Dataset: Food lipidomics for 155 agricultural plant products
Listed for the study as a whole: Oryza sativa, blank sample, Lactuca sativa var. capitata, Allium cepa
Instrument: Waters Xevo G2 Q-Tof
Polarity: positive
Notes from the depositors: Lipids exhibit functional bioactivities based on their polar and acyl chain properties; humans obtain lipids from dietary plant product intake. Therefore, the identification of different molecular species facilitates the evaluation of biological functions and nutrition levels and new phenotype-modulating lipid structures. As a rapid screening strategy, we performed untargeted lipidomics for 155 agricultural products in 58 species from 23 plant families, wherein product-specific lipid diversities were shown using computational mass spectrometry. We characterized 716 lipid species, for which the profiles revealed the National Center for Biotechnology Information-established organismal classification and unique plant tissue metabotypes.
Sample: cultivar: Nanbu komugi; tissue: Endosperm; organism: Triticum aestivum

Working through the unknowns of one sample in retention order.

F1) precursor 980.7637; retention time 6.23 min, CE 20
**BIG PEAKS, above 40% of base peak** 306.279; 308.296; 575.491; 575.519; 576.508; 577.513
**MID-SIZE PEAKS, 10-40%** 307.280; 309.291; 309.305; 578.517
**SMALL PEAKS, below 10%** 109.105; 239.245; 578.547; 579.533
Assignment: Tentatively CCCC=CCC=CCCCCCCCC(=O)OC(COC(=O)CCCCCCCCCCCCCCCCC)COP(=O)(O)OCCNC(=O)CCCCCCCCCC=CCCCCCC or a related isomer (C57H106NO9P, [M+H]+). Confidence 0.51.
Candidates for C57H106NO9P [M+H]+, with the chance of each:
- CCCCCC=CCC=CCCCCCCCC(=O)NCCOP(=O)(O)OCC(COC(=O)CCCCCCCCCCCCCCC)OC(=O)CCCCCCCC=CCCCCCCCC, p=0.09
- CCCC=CCC=CCCCCCCCC(=O)OC(COC(=O)CCCCCCCCCCCCCCCCC)COP(=O)(O)OCCNC(=O)CCCCCCCCCC=CCCCCCC, p=0.06
- not listed, p=0.85
Peak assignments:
- 306.279 C20H36NO+
- 308.296 C20H38NO+
- 576.508 C33H71NO4P+
- 579.533 C37H71O4+

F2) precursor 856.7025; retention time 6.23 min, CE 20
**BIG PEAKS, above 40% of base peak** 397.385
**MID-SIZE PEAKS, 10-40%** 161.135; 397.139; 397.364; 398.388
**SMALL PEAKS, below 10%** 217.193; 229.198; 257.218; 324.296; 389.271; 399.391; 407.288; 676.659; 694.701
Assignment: Tentatively CCCCCCC=CCC=CCCCCCCCC(=O)OCC1OC(OC2CCC3(C)C(=CCC4C3CCC3(C)C(C(C)CCC(C)C(C)C)CCC43)C2)C(O)C(O)C1O or a related isomer (C53H90O7, [M+NH4]+). Confidence 0.52.
Candidates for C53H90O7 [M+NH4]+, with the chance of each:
- CCCCCC=CCC=CCCCCCCCC(=O)OCC1OC(OC2CCC3(C)C(=CCC4C3CCC3(C)C(C(C)CCC(CC)C(C)C)CCC43)C2)C(O)C(O)C1O, p=0.30
- CCCCCCCCCC=CCCCCCCCC(=O)OCC1OC(OC2CCC3(C)C(=CCC4C3CCC3(C)C(C(C)C=CC(C)C(C)C)CCC43)C2)C(O)C(O)C1O, p=0.06
- Isofucosterol 3-O-[6-O-(9-Octadecenoyl)-b-glucopyranoside], CC=C(CCC(C)C1CCC2C3CC=C4CC(OC5OC(COC(=O)CCCCCCCC=CCCCCCCCC)C(O)C(O)C5O)CCC4(C)C3CCC12C)C(C)C, p=0.04
- CCCCCCC=CCC=CCCCCCCCC(=O)OCC1OC(OC2CCC3(C)C(=CCC4C3CCC3(C)C(C(C)CCC(C)C(C)C)CCC43)C2)C(O)C(O)C1O, p=0.04
- not listed, p=0.56
Peak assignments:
- 217.193 C16H25+
- 397.364 C25H49O3+
- 397.385 C29H49+
- 676.659 C44H86NO3+

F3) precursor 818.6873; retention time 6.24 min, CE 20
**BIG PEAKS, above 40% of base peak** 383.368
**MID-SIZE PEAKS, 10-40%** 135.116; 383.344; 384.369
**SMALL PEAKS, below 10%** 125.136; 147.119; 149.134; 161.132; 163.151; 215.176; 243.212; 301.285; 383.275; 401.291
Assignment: [M+NH4]+ of C50H88O7; probably CCCCCCCCCCCCCCCC(=O)OCC1OC(OC2CCC3(C)C(=CCC4C3CCC3(C)C(C(C)CCC(C)C(C)C)CCC43)C2)C(O)C(O)C1O or a near isomer. Confidence 0.74.
Candidates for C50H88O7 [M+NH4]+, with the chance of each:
- CCCCCCCCCCCCCCCC(=O)OCC1OC(OC2CCC3(C)C(=CCC4C3CCC3(C)C(C(C)CCC(C)C(C)C)CCC43)C2)C(O)C(O)C1O, p=0.45
- CCCCCCCCCCCCCCCCC(=O)OCC1OC(OC2CCC3(C)C(=CCC4C3CCC3(C)C(C(C)CCCC(C)C)CCC43)C2)C(O)C(O)C1O, p=0.05
- not listed, p=0.50
Peak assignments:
- 135.116 C10H15+
- 161.132 C12H17+
- 243.212 C18H27+
- 383.275 C29H35+
- 383.368 C28H47+
- 401.291 C22H41O6+

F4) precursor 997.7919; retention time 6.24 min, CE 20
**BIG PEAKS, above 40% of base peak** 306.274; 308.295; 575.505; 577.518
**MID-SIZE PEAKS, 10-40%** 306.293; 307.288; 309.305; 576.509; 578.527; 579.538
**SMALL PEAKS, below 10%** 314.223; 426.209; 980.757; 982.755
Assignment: Tentatively CCCC=CCC=CCCCCCCCC(=O)OC(COC(=O)CCCCCCCCCCCCCCCCC)COP(=O)(O)OCCNC(=O)CCCCCCCCCC=CCCCCCC or a related isomer (C57H106NO9P, [M+NH4]+). Another ion of the same compound would help confirm this. Confidence 0.51.
Peak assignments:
- 308.295 C20H38NO+
- 578.527 C33H73NO4P+

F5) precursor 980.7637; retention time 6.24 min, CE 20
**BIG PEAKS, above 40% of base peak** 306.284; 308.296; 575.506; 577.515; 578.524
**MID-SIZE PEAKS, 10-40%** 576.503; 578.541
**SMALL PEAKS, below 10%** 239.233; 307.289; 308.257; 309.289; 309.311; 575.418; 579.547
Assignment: Tentatively CCCC=CCC=CCCCCCCCC(=O)OC(COC(=O)CCCCCCCCCCCCCCCCC)COP(=O)(O)OCCNC(=O)CCCCCCCCCC=CCCCCCC or a related isomer (C57H106NO9P, [M+H]+). Likely class: Glycerophospholipids. Confidence 0.52.
Candidates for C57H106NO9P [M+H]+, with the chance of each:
- CCCCCC=CCC=CCCCCCCCC(=O)NCCOP(=O)(O)OCC(COC(=O)CCCCCCCCCCCCCCC)OC(=O)CCCCCCCC=CCCCCCCCC, p=0.09
- CCCC=CCC=CCCCCCCCC(=O)OC(COC(=O)CCCCCCCCCCCCCCCCC)COP(=O)(O)OCCNC(=O)CCCCCCCCCC=CCCCCCC, p=0.06
- not listed, p=0.85
Peak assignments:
- 308.296 C20H38NO+
- 575.506 C37H67O4+
- 578.524 C33H73NO4P+

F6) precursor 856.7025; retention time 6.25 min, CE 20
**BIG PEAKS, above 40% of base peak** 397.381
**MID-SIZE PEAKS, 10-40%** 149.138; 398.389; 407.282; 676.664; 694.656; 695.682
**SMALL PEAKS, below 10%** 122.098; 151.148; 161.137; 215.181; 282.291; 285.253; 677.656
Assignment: Likely formula C53H90O7 ([M+NH4]+, ion C53H94NO7+). Confidence 0.92.
Candidates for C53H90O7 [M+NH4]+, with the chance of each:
- CCCCCC=CCC=CCCCCCCCC(=O)OCC1OC(OC2CCC3(C)C(=CCC4C3CCC3(C)C(C(C)CCC(CC)C(C)C)CCC43)C2)C(O)C(O)C1O, p=0.30
- CCCCCCC=CCC=CCCCCCCCC(=O)OCC1OC(OC2CCC3(C)C(=CCC4C3CCC3(C)C(C(C)CCC(C)C(C)C)CCC43)C2)C(O)C(O)C1O, p=0.05
- C=C(C)C(CC)CCC(C)C1CCC2C3CC=C4CC(OC5OC(COC(=O)CCCCCCCC=CCCCCCCCC)C(O)C(O)C5O)CCC4(C)C3CCC12C, p=0.05
- Isofucosterol 3-O-[6-O-(9-Octadecenoyl)-b-glucopyranoside], CC=C(CCC(C)C1CCC2C3CC=C4CC(OC5OC(COC(=O)CCCCCCCC=CCCCCCCCC)C(O)C(O)C5O)CCC4(C)C3CCC12C)C(C)C, p=0.05
- CCCCCCCCCC=CCCCCCCCC(=O)OCC1OC(OC2CCC3(C)C(=CCC4C3CCC3(C)C(C(C)C=CC(C)C(C)C)CCC43)C2)C(O)C(O)C1O, p=0.04
- not listed, p=0.51
Peak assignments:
- 151.148 C11H19+
- 215.181 C16H23+
- 397.381 C29H49+
- 676.664 C44H86NO3+
- 677.656 C48H85O+

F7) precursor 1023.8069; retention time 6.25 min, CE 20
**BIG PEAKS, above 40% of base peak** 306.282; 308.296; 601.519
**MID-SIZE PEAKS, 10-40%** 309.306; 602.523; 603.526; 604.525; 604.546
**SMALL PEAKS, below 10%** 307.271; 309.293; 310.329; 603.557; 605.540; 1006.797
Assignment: Tentatively CCCCC=CCCCCCCCC(=O)OC(COC(=O)CCCCCCCCCCCC=CCC=CCCCCC)COP(=O)(O)OCCNC(=O)CCCCCCCC=CCCCCCCCC or a related isomer (C59H108NO9P, [M+NH4]+). Confidence 0.51.
Peak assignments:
- 306.282 C20H36NO+
- 308.296 C20H38NO+

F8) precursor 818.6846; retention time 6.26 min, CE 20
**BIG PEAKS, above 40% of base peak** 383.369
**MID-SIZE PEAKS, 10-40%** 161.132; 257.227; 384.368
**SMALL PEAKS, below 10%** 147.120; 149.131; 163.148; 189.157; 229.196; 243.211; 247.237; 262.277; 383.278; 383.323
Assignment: [M+NH4]+ of C50H88O7; probably CCCCCCCCCCCCCCCC(=O)OCC1OC(OC2CCC3(C)C(=CCC4C3CCC3(C)C(C(C)CCC(C)C(C)C)CCC43)C2)C(O)C(O)C1O or a near isomer. Confidence 0.90.
Candidates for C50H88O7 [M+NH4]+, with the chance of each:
- CCCCCCCCCCCCCCCC(=O)OCC1OC(OC2CCC3(C)C(=CCC4C3CCC3(C)C(C(C)CCC(C)C(C)C)CCC43)C2)C(O)C(O)C1O, p=0.47
- CCCCCCCCCCCCCCCC(=O)OCC1OC(OC2CCC3C(=CCC4C3CCC3(C)C(C(C)CCC(CC)C(C)C)CCC43)C2)C(O)C(O)C1O (in silico), p=0.04
- CCCCCCCCCCCCCCCC(=O)OCC1OC(OC2CCC3(C)C(=CCC4C5CCC(C(C)CCC(CC)C(C)C)C5CCC43)C2)C(O)C(O)C1O (in silico), p=0.04
- not listed, p=0.45
Peak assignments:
- 161.132 C12H17+
- 163.148 C12H19+
- 229.196 C17H25+
- 243.211 C18H27+
- 257.227 C19H29+
- 383.369 C28H47+

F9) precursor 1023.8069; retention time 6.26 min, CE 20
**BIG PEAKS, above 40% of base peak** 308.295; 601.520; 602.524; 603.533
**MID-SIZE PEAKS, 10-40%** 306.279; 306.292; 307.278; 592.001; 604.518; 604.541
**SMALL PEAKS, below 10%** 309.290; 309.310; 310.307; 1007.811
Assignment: Tentatively CCCCC=CCCCCCCCC(=O)OC(COC(=O)CCCCCCCCCCCC=CCC=CCCCCC)COP(=O)(O)OCCNC(=O)CCCCCCCC=CCCCCCCCC or a related isomer (C59H108NO9P, [M+NH4]+). Confidence 0.51.
Peak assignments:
- 306.279 C20H36NO+
- 308.295 C20H38NO+
- 309.290 C19H37N2O+
- 604.541 C35H75NO4P+

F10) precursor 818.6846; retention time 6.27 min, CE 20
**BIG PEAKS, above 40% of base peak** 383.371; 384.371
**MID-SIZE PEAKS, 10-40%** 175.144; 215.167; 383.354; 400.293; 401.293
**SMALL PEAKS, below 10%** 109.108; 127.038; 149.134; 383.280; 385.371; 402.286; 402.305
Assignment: Ion formula C50H92NO7+; adduct and structure open. A better scan would help confirm this.

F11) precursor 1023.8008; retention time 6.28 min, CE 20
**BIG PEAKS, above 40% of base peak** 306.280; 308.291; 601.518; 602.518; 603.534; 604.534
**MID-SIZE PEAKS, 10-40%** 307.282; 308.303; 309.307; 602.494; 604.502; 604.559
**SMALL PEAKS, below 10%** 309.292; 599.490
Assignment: Tentatively CCCCC=CCCCCCCCC(=O)OC(COC(=O)CCCCCCCCCCCC=CCC=CCCCCC)COP(=O)(O)OCCNC(=O)CCCCCCCC=CCCCCCCCC or a related isomer (C59H108NO9P, [M+NH4]+). Confidence 0.51.
Peak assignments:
- 306.280 C20H36NO+

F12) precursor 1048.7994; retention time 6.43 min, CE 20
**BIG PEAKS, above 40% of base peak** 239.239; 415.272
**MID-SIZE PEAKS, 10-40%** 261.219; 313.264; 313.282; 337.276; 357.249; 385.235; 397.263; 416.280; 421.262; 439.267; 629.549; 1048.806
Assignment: Ion formula C61H110NO12+; adduct and structure open. A better scan would help confirm this. Confidence 0.91.
Peak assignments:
- 239.239 C16H31O+
- 385.235 C24H33O4+
- 416.280 C25H38NO4+
- 629.549 C41H73O4+
- 1048.806 C61H110NO12+ (precursor)

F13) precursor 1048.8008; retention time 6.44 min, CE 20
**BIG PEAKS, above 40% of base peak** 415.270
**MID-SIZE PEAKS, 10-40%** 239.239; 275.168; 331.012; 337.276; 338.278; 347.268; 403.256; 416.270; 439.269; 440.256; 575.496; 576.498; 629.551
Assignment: Likely formula C61H106O12 ([M+NH4]+, ion C61H110NO12+). A better scan would help confirm this. Confidence 0.87.
Candidates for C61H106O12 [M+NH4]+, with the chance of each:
- CCCCCC=CCC=CCCCCCCCC(=O)OCC(COC1OC(C(=O)O)C(O)C(O)C1OC(=O)CCCCCCCC=CCC=CCCCCC)OC(=O)CCCCCCCCCCCCCCC, p=0.12
- CCCCCC=CCC=CCCCCCCCC(=O)OCC(COC1OC(C(=O)O)C(O)C(O)C1OC(=O)CCCCCCCCCCCCCCC)OC(=O)CCCCCCCC=CCC=CCCCCC, p=0.05
- not listed, p=0.83
Peak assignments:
- 337.276 C21H37O3+
- 415.270 C22H39O7+
- 439.269 C24H39O7+
- 440.256 C30H34NO2+
- 629.551 C41H73O4+

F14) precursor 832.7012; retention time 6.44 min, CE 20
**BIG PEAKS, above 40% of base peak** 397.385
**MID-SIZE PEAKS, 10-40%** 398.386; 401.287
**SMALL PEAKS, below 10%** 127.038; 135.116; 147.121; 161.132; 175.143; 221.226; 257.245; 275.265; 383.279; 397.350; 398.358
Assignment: Tentatively Sitoindoside I, CCCCCCCCCCCCCCCC(=O)OCC1OC(OC2CCC3(C)C(=CCC4C3CCC3(C)C(C(C)CCC(CC)C(C)C)CCC43)C2)C(O)C(O)C1O or a related isomer (C51H90O7, [M+NH4]+). Confidence 0.63.
Candidates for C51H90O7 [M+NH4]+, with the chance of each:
- Sitoindoside I, CCCCCCCCCCCCCCCC(=O)OCC1OC(OC2CCC3(C)C(=CCC4C3CCC3(C)C(C(C)CCC(CC)C(C)C)CCC43)C2)C(O)C(O)C1O, p=0.63
- CCCCCCCCCCCCCCCC(=O)OC1C(OC2CCC3(C)C(=CCC4C3CCC3(C)C(C(C)CCC(CC)C(C)C)CCC43)C2)OC(CO)C(O)C1O, p=0.06
- CCCCCCCCCCCCCCCC(=O)OC1C(CO)OC(OC2CCC3(C)C(=CCC4C3CCC3(C)C(C(C)CCC(CC)C(C)C)CCC43)C2)C(O)C1O, p=0.05
- CCC(CCC(C)C1CCC2C3CC=C4CC(OC5OC(COC(=O)CCCCCCCCCCCCC(C)C)C(O)C(O)C5O)CCC4(C)C3CCC12C)C(C)C, p=0.05
- not listed, p=0.21
Peak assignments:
- 127.038 C6H7O3+
- 135.116 C10H15+
- 161.132 C12H17+
- 221.226 C16H29+
- 257.245 C16H33O2+
- 383.279 C22H39O5+
- 397.350 C28H45O+
- 397.385 C29H49+

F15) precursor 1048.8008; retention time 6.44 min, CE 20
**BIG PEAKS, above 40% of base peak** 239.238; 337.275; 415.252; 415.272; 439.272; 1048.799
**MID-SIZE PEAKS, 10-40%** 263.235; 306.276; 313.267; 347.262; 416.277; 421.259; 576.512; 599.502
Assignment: Ion formula C61H110NO12+; adduct and structure open. A better scan would help confirm this. Confidence 0.91.
Peak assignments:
- 239.238 C16H31O+
- 263.235 C18H31O+
- 337.275 C21H37O3+
- 415.252 C18H39O10+
- 421.259 C24H37O6+
- 599.502 C39H67O4+
- 1048.799 C61H110NO12+ (precursor)

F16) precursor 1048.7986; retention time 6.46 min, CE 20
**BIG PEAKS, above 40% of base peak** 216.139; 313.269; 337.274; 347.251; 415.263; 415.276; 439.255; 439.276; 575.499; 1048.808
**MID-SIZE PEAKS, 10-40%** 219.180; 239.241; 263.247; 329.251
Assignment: Ion formula C61H110NO12+; adduct and structure open. A better scan would help confirm this. Confidence 0.91.
Peak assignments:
- 216.139 C14H18NO+
- 337.274 C21H37O3+
- 415.263 C29H35O2+
- 439.255 C20H39O10+
- 1048.808 C61H110NO12+ (precursor)

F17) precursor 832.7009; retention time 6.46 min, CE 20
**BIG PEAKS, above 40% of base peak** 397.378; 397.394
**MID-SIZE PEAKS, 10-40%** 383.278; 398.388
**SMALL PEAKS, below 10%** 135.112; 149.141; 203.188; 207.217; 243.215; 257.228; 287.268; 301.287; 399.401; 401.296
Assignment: Ion formula C51H94NO7+; adduct and structure open. Some main peaks are unassigned, so the spectrum may be mixed.

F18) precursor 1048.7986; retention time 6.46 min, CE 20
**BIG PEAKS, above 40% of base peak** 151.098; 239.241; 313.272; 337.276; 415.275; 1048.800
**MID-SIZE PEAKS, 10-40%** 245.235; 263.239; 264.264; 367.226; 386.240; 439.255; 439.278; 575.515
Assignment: Ion formula C61H110NO12+; adduct and structure open. A better scan would help confirm this. Confidence 0.91.
Peak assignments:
- 263.239 C18H31O+
- 313.272 C19H37O3+
- 367.226 C24H31O3+
- 386.240 C16H36NO9+
- 439.255 C20H39O10+
- 1048.800 C61H110NO12+ (precursor)

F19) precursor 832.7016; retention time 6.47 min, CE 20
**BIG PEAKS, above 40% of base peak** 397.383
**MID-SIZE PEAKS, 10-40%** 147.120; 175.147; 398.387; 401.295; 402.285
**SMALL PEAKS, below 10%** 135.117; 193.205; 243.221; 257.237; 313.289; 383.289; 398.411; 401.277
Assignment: [M+NH4]+ of C51H90O7; probably Sitoindoside I, CCCCCCCCCCCCCCCC(=O)OCC1OC(OC2CCC3(C)C(=CCC4C3CCC3(C)C(C(C)CCC(CC)C(C)C)CCC43)C2)C(O)C(O)C1O or a near isomer. Confidence 0.83.
Candidates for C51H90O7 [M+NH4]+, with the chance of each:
- Sitoindoside I, CCCCCCCCCCCCCCCC(=O)OCC1OC(OC2CCC3(C)C(=CCC4C3CCC3(C)C(C(C)CCC(CC)C(C)C)CCC43)C2)C(O)C(O)C1O, p=0.32
- CCC(CCC(C)C1CCC2C3CC=C4CC(OC5OC(COC(=O)CCCCCCCCCCCCC(C)C)C(O)C(O)C5O)CCC4(C)C3CCC12C)C(C)C, p=0.09
- CCCCCCCCCCCCCCCC(=O)OC1C(OC2CCC3(C)C(=CCC4C3CCC3(C)C(C(C)CCC(CC)C(C)C)CCC43)C2)OC(CO)C(O)C1O, p=0.07
- CCCCCCCCCCCCCCCC(=O)OC1C(CO)OC(OC2CCC3(C)C(=CCC4C3CCC3(C)C(C(C)CCC(CC)C(C)C)CCC43)C2)C(O)C1O, p=0.04
- not listed, p=0.48
Peak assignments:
- 135.117 C10H15+
- 397.383 C29H49+
- 402.285 C21H40NO6+

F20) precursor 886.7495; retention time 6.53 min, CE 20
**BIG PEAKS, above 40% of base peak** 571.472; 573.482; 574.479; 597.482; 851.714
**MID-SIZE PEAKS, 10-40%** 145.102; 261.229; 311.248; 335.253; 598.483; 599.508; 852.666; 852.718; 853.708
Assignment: Tentative composition C55H100NO7+. Likely class: Glycerolipids. Confidence 0.74.
Peak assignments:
- 145.102 C11H13+
- 571.472 C37H63O4+
- 598.483 C38H64NO4+
- 599.508 C39H67O4+
- 851.714 C55H95O6+ loss of H2O + NH3

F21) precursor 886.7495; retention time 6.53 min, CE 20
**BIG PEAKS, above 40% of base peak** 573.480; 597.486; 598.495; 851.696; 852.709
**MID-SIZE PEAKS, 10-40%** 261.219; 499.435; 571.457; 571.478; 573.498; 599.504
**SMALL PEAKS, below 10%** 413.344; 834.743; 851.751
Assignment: Tentative composition C55H100NO7+. A better scan would help confirm this. Confidence 0.81.
Peak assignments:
- 413.344 C28H45O2+
- 499.435 C30H59O5+
- 571.457 C33H63O7+
- 597.486 C39H65O4+
- 599.504 C39H67O4+
- 852.709 C54H94NO6+ loss of CH6O

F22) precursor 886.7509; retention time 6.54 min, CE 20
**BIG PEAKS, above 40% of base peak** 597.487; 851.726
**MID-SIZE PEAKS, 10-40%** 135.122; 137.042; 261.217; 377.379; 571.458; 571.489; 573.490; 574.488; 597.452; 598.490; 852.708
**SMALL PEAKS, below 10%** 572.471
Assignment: Tentative composition C55H100NO7+. A better scan would help confirm this. Confidence 0.81.
Peak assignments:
- 377.379 C26H49O+
- 571.458 C33H63O7+
- 571.489 C34H67O6+
- 572.471 C36H62NO4+
- 573.490 C37H65O4+
- 574.488 C36H64NO4+
- 597.487 C39H65O4+
- 852.708 C54H94NO6+ loss of CH6O

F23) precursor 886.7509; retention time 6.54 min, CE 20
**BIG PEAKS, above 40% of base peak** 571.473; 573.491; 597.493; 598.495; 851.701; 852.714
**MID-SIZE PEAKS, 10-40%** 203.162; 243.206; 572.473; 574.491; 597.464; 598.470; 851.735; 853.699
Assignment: Tentative composition C55H100NO7+. A better scan would help confirm this. Confidence 0.78.
Peak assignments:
- 571.473 C37H63O4+
- 573.491 C37H65O4+
- 598.470 C34H64NO7+
- 852.714 C54H94NO6+ loss of CH6O

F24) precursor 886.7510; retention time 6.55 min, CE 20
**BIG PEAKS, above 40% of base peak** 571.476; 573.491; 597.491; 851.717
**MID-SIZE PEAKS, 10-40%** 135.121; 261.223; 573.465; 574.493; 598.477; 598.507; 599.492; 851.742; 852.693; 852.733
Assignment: Ion formula C55H100NO7+; adduct and structure open. A better scan would help confirm this. Confidence 0.97.
Peak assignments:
- 261.223 C18H29O+
- 571.476 C37H63O4+
- 573.491 C37H65O4+
- 597.491 C39H65O4+
- 598.507 C35H68NO6+
- 851.717 C55H95O6+ loss of H2O + NH3

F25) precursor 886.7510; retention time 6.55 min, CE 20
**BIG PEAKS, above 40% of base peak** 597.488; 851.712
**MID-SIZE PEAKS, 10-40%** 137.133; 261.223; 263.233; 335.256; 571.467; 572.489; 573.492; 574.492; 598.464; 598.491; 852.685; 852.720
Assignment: Tentative composition C55H100NO7+.
Peak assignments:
- 137.133 C10H17+
- 261.223 C18H29O+
- 335.256 C21H35O3+
- 572.489 C33H66NO6+
- 573.492 C37H65O4+
- 597.488 C39H65O4+
- 598.464 C34H64NO7+
- 851.712 C55H95O6+ loss of H2O + NH3

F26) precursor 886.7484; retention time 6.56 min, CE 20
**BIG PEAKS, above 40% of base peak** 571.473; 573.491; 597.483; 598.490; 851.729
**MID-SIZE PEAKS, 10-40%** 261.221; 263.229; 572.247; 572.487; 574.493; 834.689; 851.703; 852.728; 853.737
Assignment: Tentative composition C55H100NO7+. A better scan would help confirm this. Confidence 0.81.
Peak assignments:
- 261.221 C18H29O+
- 571.473 C37H63O4+
- 572.487 C33H66NO6+
- 573.491 C37H65O4+
- 597.483 C39H65O4+

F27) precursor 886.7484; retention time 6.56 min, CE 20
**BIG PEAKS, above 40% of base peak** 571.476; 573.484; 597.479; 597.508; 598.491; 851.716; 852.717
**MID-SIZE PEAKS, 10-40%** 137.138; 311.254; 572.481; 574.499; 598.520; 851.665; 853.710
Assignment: Tentative composition C55H100NO7+. Likely class: Glycerolipids. Confidence 0.74.
Peak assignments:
- 571.476 C37H63O4+
- 573.484 C37H65O4+
- 597.508 C36H69O6+
- 598.520 C39H68NO3+
- 851.716 C55H95O6+ loss of H2O + NH3

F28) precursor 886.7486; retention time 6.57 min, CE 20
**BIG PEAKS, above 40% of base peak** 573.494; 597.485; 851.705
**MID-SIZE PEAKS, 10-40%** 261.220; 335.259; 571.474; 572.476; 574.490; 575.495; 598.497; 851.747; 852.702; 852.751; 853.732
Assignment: Tentative composition C55H100NO7+. A better scan would help confirm this. Confidence 0.81.
Peak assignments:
- 261.220 C18H29O+
- 335.259 C21H35O3+
- 571.474 C37H63O4+
- 597.485 C39H65O4+
- 851.705 C55H95O6+ loss of H2O + NH3
- 852.702 C54H94NO6+ loss of CH6O

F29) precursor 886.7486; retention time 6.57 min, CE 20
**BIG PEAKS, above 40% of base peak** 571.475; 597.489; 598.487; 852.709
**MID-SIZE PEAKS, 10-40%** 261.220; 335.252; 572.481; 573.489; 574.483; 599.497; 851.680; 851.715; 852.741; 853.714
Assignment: Tentative composition C55H100NO7+. A better scan would help confirm this. Confidence 0.81.
Peak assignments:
- 261.220 C18H29O+
- 571.475 C37H63O4+
- 573.489 C37H65O4+
- 574.483 C36H64NO4+
- 597.489 C39H65O4+
- 598.487 C38H64NO4+
- 851.715 C55H95O6+ loss of H2O + NH3
- 852.709 C54H94NO6+ loss of CH6O
